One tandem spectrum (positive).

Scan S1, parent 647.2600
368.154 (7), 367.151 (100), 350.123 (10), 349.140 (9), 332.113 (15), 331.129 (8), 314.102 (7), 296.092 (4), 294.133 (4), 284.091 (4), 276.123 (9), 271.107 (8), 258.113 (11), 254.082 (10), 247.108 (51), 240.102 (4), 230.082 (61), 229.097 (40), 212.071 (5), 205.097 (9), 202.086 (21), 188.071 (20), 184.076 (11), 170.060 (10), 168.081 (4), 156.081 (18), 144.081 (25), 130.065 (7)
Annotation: Small ions: 156.081 C11H10N+, 144.081 C10H10N+, 130.065 C9H8N+. Tentative formulas, best first: C35H39N2O10+ (100% of fragment height). RT 0.6 min.

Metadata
Source: Homo sapiens
Instrument: Q Exactive
Preparation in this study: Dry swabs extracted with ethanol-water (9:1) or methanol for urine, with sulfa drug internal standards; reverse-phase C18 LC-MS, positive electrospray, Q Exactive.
Extract: methanol
Clinical group: healthy
Method: C18 positive ESI, Q Exactive
Material: urine
Title: Amerindians UrbanizationGradient
Keywords: feces, urine, skin, urban
Repository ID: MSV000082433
